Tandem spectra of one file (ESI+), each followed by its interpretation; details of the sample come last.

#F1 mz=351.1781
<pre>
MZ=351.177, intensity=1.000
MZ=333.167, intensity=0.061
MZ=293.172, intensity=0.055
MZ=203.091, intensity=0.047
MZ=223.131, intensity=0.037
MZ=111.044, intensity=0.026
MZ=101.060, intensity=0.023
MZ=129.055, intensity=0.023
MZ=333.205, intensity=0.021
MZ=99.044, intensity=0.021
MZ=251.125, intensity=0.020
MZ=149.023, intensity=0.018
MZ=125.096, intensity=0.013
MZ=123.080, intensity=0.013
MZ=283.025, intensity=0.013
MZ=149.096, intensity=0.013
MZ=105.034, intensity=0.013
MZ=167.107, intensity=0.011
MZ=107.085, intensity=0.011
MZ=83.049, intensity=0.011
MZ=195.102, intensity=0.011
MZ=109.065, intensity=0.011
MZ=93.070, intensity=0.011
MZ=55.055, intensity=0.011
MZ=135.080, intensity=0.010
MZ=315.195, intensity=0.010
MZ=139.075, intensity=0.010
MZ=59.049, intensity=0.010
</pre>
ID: Tentative composition C17H28NaO6+. Confidence 0.59. Elutes at 216 s.
Peak assignments: 55.055: C4H7+; 59.049: C3H7O+; 83.049: C5H7O+; 93.070: C7H9+; 99.044: C5H7O2+; 101.060: C5H9O2+; 105.034: C7H5O+; 107.085: C8H11+; 109.065: C7H9O+; 111.044: C6H7O2+; 123.080: C8H11O+; 125.096: C8H13O+; 129.055: C6H9O3+; 135.080: C9H11O+; 139.075: C8H11O2+; 149.023: C8H5O3+; 149.096: C10H13O+; 167.107: C10H15O2+; 195.102: C11H15O3+; 203.091: C9H15O5+; 223.131: C11H20NaO3+; 251.125: C12H20NaO4+; 293.172: C15H26NaO4+; 333.167: C17H26NaO5+; 351.177: C17H28NaO6+ (precursor)

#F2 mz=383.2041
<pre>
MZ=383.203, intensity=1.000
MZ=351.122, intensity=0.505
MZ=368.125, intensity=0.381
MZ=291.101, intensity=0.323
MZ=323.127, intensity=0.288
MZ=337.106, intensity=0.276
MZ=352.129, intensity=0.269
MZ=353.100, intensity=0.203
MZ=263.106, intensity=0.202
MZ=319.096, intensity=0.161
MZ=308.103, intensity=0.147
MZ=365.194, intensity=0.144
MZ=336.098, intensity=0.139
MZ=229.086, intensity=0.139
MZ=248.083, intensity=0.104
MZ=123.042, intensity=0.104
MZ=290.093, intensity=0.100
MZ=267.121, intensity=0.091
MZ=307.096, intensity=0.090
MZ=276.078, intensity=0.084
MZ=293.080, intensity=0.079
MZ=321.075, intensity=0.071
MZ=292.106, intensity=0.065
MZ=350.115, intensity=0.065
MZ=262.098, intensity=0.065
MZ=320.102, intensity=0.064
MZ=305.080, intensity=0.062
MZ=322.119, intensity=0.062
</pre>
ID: Tentative composition C18H32NaO7+. A better scan would help confirm this. Elutes at 207 s.

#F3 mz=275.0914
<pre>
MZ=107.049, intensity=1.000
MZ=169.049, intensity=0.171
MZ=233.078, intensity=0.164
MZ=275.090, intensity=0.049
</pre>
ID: Likely phloretin, O=C(CCc1ccc(O)cc1)c1c(O)cc(O)cc1O (C15H14O5, [M+H]+). Likely class: Linear 1,3-diarylpropanoids. Confidence 0.90. Elutes at 216 s.
Peak assignments: 107.049: C7H7O+ hydroxybenzyl; 169.049: C8H9O4+ (piece *CC(=O)c1c(O)cc(O)cc1O); 275.090: C15H15O5+ (precursor)
Chance of each structure for C15H14O5 [M+H]+: phloretin, O=C(CCc1ccc(O)cc1)c1c(O)cc(O)cc1O, p=0.90; not listed, p=0.10

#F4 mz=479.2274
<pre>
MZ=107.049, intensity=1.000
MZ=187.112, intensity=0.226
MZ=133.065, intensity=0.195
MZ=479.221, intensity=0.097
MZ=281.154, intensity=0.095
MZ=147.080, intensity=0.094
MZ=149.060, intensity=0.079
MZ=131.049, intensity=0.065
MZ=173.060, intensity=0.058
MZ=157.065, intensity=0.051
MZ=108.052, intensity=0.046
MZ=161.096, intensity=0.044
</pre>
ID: Tentatively OCC1OC(OC(CCc2ccc(O)cc2)CC(O)CCc2ccc(O)cc2)C(O)C(O)C1O or a related isomer (C25H34O9, [M+H]+). Confidence 0.59. Elutes at 212 s.
Peak assignments: 107.049: C7H7O+; 131.049: C9H7O+; 133.065: C9H9O+; 147.080: C10H11O+; 149.060: C9H9O2+; 157.065: C11H9O+; 161.096: C11H13O+; 173.060: C11H9O2+; 187.112: C13H15O+; 281.154: C19H21O2+
Chance of each structure for C25H34O9 [M+H]+: OCC1OC(OC(CCc2ccc(O)cc2)CC(O)CCc2ccc(O)cc2)C(O)C(O)C1O, p=0.59; OCC1OC(OC(CCCCc2ccc(O)c(O)c2)CCc2ccc(O)cc2)C(O)C(O)C1O, p=0.05; not listed, p=0.36

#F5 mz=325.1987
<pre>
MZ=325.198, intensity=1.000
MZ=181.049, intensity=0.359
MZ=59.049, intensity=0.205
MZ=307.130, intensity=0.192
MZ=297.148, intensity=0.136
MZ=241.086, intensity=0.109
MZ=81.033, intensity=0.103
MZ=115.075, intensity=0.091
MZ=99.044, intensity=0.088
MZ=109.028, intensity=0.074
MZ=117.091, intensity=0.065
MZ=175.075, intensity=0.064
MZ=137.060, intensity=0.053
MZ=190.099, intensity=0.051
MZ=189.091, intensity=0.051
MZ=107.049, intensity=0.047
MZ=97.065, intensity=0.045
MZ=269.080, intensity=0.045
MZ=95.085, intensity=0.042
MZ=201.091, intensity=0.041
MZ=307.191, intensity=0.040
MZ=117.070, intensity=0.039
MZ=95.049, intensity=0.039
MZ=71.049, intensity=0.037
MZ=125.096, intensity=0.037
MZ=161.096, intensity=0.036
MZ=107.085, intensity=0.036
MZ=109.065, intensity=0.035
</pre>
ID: Tentative composition C16H30NaO5+. Another ion of the same compound would help confirm this. Elutes at 222 s.

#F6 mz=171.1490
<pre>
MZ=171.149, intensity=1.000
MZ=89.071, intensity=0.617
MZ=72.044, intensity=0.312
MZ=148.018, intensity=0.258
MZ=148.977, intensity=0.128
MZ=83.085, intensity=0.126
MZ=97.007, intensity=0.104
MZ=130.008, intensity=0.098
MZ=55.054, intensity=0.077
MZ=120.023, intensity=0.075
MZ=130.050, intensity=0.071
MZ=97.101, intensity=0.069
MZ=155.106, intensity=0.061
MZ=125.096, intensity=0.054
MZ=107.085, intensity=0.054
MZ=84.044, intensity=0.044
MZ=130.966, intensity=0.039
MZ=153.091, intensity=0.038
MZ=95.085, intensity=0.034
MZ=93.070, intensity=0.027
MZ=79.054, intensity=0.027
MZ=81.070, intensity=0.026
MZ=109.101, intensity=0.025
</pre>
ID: Tentatively 3-Cyclohexyl-1,1-dimethylurea, CN(C)C(=O)NC1CCCCC1 or a related isomer (C9H18N2O, [M+H]+). Confidence 0.56. Elutes at 210 s.
Peak assignments: 55.054: C4H7+; 72.044: C3H6NO+; 79.054: C6H7+; 81.070: C6H9+; 83.085: C6H11+; 84.044: C4H6NO+; 89.071: C3H9N2O+; 93.070: C7H9+; 95.085: C7H11+; 97.101: C7H13+; 107.085: C8H11+; 109.101: C8H13+; 125.096: C8H13O+; 171.149: C9H19N2O+ (precursor)
Chance of each structure for C9H18N2O [M+H]+: 3-Cyclohexyl-1,1-dimethylurea, CN(C)C(=O)NC1CCCCC1, p=0.47; not listed, p=0.53

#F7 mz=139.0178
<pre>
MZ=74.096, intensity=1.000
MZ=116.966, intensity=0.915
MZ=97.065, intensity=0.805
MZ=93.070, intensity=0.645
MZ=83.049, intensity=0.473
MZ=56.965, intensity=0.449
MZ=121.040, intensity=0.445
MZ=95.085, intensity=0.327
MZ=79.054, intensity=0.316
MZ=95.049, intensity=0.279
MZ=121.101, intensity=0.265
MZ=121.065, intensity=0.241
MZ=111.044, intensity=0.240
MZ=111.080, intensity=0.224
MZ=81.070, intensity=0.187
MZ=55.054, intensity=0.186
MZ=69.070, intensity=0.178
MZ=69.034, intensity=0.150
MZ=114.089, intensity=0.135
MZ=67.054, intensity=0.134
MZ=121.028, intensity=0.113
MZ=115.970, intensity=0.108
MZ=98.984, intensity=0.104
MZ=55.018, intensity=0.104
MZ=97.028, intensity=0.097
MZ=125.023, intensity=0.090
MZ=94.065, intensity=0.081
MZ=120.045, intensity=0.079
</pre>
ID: Small ions: 55.054 C4H7+. Elutes at 210 s.

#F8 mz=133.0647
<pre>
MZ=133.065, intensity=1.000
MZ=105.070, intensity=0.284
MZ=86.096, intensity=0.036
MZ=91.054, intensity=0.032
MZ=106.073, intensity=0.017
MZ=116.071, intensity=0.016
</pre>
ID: Losses from the precursor: CO to 105.070, C2H2O to 91.054. Small ions: 105.070 C8H9+, 91.054 C7H7+, 86.096 C5H12N+. Elutes at 218 s.

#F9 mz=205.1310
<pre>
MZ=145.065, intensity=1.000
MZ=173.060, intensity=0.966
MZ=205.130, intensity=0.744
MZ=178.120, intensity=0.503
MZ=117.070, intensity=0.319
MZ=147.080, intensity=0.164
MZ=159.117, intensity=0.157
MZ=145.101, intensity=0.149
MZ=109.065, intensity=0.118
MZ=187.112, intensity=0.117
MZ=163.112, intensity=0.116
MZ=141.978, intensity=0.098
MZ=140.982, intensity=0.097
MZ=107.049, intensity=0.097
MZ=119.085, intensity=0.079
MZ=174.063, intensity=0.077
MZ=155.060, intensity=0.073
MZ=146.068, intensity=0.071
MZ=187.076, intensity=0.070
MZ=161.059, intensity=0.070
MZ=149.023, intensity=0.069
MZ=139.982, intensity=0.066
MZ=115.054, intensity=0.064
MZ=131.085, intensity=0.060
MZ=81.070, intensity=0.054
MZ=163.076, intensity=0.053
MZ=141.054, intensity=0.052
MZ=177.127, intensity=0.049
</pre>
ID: Tentative composition C10H18N2NaO+. A better scan would help confirm this. Much of the strong signal is not assigned to this ion. Elutes at 212 s.

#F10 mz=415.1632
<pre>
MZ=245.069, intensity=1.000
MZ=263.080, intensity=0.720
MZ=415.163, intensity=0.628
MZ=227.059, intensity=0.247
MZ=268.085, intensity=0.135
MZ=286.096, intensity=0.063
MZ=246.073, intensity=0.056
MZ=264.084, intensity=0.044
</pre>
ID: Unknown. Elutes at 207 s.

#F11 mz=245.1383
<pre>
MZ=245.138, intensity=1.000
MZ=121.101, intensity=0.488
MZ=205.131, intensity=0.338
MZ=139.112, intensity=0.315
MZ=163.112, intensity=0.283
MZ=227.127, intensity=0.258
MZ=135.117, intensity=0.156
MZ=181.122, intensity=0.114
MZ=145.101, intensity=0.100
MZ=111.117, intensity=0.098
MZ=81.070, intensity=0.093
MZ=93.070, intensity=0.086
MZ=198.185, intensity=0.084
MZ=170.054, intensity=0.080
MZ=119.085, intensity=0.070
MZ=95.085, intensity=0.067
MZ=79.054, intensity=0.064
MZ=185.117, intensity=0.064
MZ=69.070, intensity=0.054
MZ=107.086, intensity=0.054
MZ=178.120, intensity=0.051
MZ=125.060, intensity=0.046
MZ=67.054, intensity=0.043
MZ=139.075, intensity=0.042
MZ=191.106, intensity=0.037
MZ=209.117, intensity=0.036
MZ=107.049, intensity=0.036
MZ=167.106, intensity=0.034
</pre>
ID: Likely formula C12H20O5 ([M+H]+, ion C12H21O5+). Confidence 0.86. Elutes at 214 s.
Peak assignments: 67.054: C5H7+; 69.070: C5H9+; 79.054: C6H7+; 81.070: C6H9+; 93.070: C7H9+; 95.085: C7H11+; 107.049: C7H7O+; 107.086: C8H11+; 111.117: C8H15+; 119.085: C9H11+; 121.101: C9H13+; 125.060: C7H9O2+; 135.117: C10H15+; 139.075: C8H11O2+; 139.112: C9H15O+; 145.101: C11H13+; 163.112: C11H15O+; 167.106: C10H15O2+; 181.122: C11H17O2+; 185.117: C10H17O3+; 191.106: C12H15O2+; 209.117: C12H17O3+; 227.127: C12H19O4+; 245.138: C12H21O5+ (precursor)

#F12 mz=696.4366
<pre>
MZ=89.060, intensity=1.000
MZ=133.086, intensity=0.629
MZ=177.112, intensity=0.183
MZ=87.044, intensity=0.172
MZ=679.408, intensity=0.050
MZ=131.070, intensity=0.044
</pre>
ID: Likely HO-PEG15-OH, OCCOCCOCCOCCOCCOCCOCCOCCOCCOCCOCCOCCOCCOCCOCCO (C30H62O16, [M+NH4]+). Likely class: Organooxygen compounds. Confidence 0.89. Elutes at 208 s.
Peak assignments: 87.044: C4H7O2+; 89.060: C4H9O2+ (piece *CCOCCO); 131.070: C6H11O3+; 133.086: C6H13O3+ (piece *CCOCCOCCO); 177.112: C8H17O4+ (piece *CCOCCOCCOCCO); 679.408: C30H63O16+
Chance of each structure for C30H62O16 [M+NH4]+: HO-PEG15-OH, OCCOCCOCCOCCOCCOCCOCCOCCOCCOCCOCCOCCOCCOCCOCCO, p=0.89; not listed, p=0.11

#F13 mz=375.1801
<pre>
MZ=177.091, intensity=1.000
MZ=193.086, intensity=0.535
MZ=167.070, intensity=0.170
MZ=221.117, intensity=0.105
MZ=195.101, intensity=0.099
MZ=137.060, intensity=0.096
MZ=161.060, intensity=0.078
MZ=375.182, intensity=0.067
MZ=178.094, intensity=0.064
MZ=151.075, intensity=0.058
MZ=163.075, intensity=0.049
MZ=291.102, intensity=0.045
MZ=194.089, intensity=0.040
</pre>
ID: Likely formula C21H26O6 ([M+H]+, ion C21H27O6+). Confidence 0.79. Elutes at 207 s.
Peak assignments: 137.060: C8H9O2+; 151.075: C9H11O2+; 161.060: C10H9O2+; 163.075: C10H11O2+; 167.070: C9H11O3+; 177.091: C11H13O2+; 193.086: C11H13O3+; 195.101: C11H15O3+; 221.117: C13H17O3+; 291.102: C19H15O3+; 375.182: C21H27O6+ (precursor)
Chance of each structure for C21H26O6 [M+H]+: Hexahydrocurcumin, COc1cc(CCC(=O)CC(O)CCc2ccc(O)c(OC)c2)ccc1O, p=0.05; CC=Cc1cc(OC)c(O)c(C(CO)Cc2cc(OC)c(O)c(OC)c2)c1, p=0.04; COc1cc(C2Oc3c(OC)cc(CCCO)cc3C2C)cc(OC)c1O (in silico), p=0.04; not listed, p=0.87

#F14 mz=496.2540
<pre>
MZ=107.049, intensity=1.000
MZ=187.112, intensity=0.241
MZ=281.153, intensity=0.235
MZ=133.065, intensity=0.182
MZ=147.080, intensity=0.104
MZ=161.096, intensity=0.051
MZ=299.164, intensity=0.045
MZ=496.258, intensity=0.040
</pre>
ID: Tentatively OCC1OC(OC(CCc2ccc(O)cc2)CC(O)CCc2ccc(O)cc2)C(O)C(O)C1O or a related isomer (C25H34O9, [M+NH4]+). Confidence 0.52. Elutes at 213 s.
Peak assignments: 107.049: C7H7O+; 133.065: C9H9O+; 147.080: C10H11O+; 161.096: C11H13O+; 187.112: C13H15O+; 299.164: C19H23O3+; 496.258: C25H38NO9+ (precursor)
Chance of each structure for C25H34O9 [M+NH4]+: OCC1OC(OC(CCc2ccc(O)cc2)CC(O)CCc2ccc(O)cc2)C(O)C(O)C1O, p=0.52; OCC1OC(OC(CCc2ccc(O)cc2)C(O)CCCc2ccc(O)cc2)C(O)C(O)C1O, p=0.06; not listed, p=0.42

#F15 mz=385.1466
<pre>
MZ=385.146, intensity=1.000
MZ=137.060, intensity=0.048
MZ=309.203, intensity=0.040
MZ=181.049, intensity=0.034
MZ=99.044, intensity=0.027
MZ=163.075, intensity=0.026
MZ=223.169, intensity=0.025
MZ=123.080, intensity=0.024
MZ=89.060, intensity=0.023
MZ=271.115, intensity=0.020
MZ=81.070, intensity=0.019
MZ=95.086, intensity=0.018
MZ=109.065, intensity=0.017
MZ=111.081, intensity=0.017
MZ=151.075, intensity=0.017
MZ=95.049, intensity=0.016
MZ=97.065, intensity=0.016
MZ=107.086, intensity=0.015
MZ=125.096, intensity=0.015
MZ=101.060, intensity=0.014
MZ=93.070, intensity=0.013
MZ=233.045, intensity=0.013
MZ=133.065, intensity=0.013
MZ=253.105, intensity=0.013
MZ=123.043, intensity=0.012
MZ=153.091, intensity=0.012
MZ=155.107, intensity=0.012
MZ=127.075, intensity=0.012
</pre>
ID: Likely formula C16H26O9 ([M+Na]+, ion C16H26NaO9+). A better scan would help confirm this. Confidence 0.92. Elutes at 220 s.
Peak assignments: 81.070: C6H9+; 89.060: C4H9O2+; 93.070: C7H9+; 95.049: C6H7O+; 95.086: C7H11+; 97.065: C6H9O+; 99.044: C5H7O2+; 101.060: C5H9O2+; 107.086: C8H11+; 109.065: C7H9O+; 111.081: C7H11O+; 123.080: C8H11O+; 125.096: C8H13O+; 127.075: C7H11O2+; 133.065: C9H9O+; 137.060: C8H9O2+; 151.075: C9H11O2+; 153.091: C9H13O2+; 155.107: C9H15O2+; 163.075: C10H11O2+; 181.049: C9H9O4+; 223.169: C14H23O2+; 253.105: C11H18NaO5+; 271.115: C11H20NaO6+; 385.146: C16H26NaO9+ (precursor)

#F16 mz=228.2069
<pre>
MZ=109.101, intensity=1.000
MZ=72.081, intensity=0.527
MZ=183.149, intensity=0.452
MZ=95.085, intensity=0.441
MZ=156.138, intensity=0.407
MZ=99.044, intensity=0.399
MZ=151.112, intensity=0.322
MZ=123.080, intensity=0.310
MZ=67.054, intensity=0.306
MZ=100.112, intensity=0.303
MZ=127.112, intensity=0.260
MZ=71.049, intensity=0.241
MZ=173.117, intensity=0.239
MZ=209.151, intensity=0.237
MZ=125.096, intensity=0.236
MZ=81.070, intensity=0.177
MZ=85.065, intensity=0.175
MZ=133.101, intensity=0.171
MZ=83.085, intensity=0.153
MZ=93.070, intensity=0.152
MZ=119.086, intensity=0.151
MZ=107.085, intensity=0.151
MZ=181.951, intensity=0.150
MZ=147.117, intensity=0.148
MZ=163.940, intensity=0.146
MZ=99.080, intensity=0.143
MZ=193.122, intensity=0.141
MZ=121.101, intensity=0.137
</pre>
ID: Tentative composition C12H26N3O+. The call may need more than this one scan. Confidence 0.80. Elutes at 211 s.
Peak assignments: 67.054: C5H7+; 71.049: C4H7O+; 72.081: C4H10N+; 81.070: C6H9+; 83.085: C6H11+; 85.065: C5H9O+; 93.070: C7H9+; 95.085: C7H11+; 99.080: C6H11O+; 100.112: C6H14N+; 107.085: C8H11+; 109.101: C8H13+; 119.086: C9H11+; 121.101: C9H13+; 123.080: C8H11O+; 125.096: C8H13O+; 127.112: C8H15O+; 156.138: C9H18NO+; 183.149: C10H19N2O+

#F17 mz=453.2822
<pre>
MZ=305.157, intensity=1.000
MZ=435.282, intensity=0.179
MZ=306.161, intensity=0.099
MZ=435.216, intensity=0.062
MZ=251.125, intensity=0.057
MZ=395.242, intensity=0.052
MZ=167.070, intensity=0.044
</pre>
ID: Tentative formulas, best first: C23H42NaO7+, score 0.24. Elutes at 216 s.

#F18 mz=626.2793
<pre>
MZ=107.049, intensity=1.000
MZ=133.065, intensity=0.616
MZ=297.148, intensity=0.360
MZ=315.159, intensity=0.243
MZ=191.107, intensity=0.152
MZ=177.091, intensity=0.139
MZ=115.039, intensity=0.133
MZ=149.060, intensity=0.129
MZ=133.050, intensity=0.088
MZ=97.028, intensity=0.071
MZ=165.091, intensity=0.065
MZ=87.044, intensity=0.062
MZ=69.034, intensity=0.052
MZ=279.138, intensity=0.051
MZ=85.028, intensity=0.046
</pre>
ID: Tentatively O=C(CCc1ccc(O)cc1)CC(CCc1ccc(O)cc1)OC1OCC(O)C(OC2OC(CO)C(O)C(O)C2O)C1O or a related isomer (C30H40O13, [M+NH4]+). Likely class: Diarylheptanoids. Confidence 0.53. Elutes at 213 s.
Peak assignments: 69.034: C4H5O+; 85.028: C4H5O2+; 87.044: C4H7O2+; 97.028: C5H5O2+; 107.049: C7H7O+; 115.039: C5H7O3+; 133.050: C5H9O4+; 133.065: C9H9O+; 149.060: C9H9O2+; 165.091: C10H13O2+; 177.091: C11H13O2+; 191.107: C12H15O2+; 279.138: C19H19O2+; 297.148: C19H21O3+; 315.159: C19H23O4+
Chance of each structure for C30H40O13 [M+NH4]+: O=C(CCc1ccc(O)cc1)CC(CCc1ccc(O)cc1)OC1OC(CO)C(O)C(O)C1OC1OCC(O)(CO)C1O, p=0.05; O=C(CCc1ccc(O)cc1)CC(CCc1ccc(O)cc1)OC1OC(COC2OC(CO)C(O)C2O)C(O)C(O)C1O, p=0.04; O=C(CCc1ccc(O)cc1)CC(CCc1ccc(O)cc1)OC1OC(COC2OCC(O)(CO)C2O)C(O)C(O)C1O, p=0.04; O=C(CCc1ccc(O)cc1)CC(CCc1ccc(O)cc1)OC1OCC(O)C(OC2OC(CO)C(O)C(O)C2O)C1O, p=0.03; not listed, p=0.84

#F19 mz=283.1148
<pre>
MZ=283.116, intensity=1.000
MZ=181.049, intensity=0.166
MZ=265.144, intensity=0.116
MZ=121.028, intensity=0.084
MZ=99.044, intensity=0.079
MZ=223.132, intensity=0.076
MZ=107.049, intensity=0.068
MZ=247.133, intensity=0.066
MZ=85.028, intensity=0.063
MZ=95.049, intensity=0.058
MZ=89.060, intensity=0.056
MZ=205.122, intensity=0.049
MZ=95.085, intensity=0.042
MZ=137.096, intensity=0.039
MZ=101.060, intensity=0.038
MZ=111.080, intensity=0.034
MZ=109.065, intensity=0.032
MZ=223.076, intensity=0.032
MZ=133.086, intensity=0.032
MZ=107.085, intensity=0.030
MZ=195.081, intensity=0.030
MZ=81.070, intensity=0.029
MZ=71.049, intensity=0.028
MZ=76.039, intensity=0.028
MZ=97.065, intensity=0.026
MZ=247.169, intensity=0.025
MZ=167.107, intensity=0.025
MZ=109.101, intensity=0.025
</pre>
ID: Tentative composition C12H20NaO6+. The call may need more than this one scan. Confidence 0.64. Elutes at 219 s.
Peak assignments: 71.049: C4H7O+; 81.070: C6H9+; 85.028: C4H5O2+; 89.060: C4H9O2+; 95.049: C6H7O+; 95.085: C7H11+; 97.065: C6H9O+; 99.044: C5H7O2+; 101.060: C5H9O2+; 107.049: C7H7O+; 107.085: C8H11+; 109.065: C7H9O+; 109.101: C8H13+; 111.080: C7H11O+; 121.028: C7H5O2+; 133.086: C6H13O3+; 137.096: C9H13O+; 167.107: C10H15O2+; 181.049: C9H9O4+; 283.116: C12H20NaO6+ (precursor)

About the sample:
Source given for the study: built environment
Mass spectrometer: Q Exactive
Study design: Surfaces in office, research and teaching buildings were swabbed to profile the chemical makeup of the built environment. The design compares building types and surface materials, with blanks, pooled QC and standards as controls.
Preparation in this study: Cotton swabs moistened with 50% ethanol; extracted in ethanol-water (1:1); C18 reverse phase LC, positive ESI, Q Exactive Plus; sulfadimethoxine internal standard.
Sample: method: C18 positive ESI Q Exactive Plus; setting: research building; extract: 50% ethanol; material: wood surface swab; surface location: couch_Rarmrest
Dataset: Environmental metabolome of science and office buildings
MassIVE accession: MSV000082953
